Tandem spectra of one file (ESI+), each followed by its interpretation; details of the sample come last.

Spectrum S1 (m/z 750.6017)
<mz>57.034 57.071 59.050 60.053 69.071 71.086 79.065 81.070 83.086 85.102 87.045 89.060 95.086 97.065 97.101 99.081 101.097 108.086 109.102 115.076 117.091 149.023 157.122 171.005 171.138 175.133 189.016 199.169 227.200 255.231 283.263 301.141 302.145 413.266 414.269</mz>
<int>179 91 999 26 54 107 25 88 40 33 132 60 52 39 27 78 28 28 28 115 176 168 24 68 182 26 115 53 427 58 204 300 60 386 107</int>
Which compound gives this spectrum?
Small ions: 117.091 C6H13O2+, 115.076 C6H11O2+, 99.081 C6H11O+, 95.086 C7H11+, 89.060 C4H9O2+, 87.045 C4H7O2+, 81.070 C6H9+, 71.086 C5H11+, 69.071 C5H9+, 59.050 C3H7O+, 57.071 C4H9+, 57.034 C3H5O+. It comes off at 44.1 min.

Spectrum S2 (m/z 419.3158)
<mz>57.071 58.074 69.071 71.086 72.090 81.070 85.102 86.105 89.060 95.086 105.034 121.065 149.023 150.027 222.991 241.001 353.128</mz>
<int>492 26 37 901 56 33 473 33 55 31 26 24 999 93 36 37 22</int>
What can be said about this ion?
Small ions: 89.060 C4H9O2+, 85.102 C6H13+, 71.086 C5H11+, 57.071 C4H9+. It comes off at 44.1 min.

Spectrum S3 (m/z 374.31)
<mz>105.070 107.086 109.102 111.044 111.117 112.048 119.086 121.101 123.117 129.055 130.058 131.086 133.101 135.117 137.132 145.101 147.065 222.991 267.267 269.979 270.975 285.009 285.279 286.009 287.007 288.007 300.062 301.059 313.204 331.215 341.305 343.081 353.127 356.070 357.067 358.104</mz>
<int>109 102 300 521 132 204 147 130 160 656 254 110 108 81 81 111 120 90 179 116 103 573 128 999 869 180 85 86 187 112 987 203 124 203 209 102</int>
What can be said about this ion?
Small ions: 135.117 C10H15+, 133.101 C10H13+, 131.086 C10H11+, 123.117 C9H15+, 121.101 C9H13+, 119.086 C9H11+, 111.117 C8H15+, 111.044 C6H7O2+, 109.102 C8H13+, 107.086 C8H11+, 105.070 C8H9+. It comes off at 44.1 min.

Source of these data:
Source: Theonella swinhoei
Instrument: Q Exactive
Preparation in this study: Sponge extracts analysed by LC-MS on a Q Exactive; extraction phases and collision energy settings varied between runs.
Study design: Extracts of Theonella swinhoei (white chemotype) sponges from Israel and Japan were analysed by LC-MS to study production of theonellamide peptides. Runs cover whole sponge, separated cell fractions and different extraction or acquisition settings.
Data set: Theonella swinhoei (white chemotype)
Accession: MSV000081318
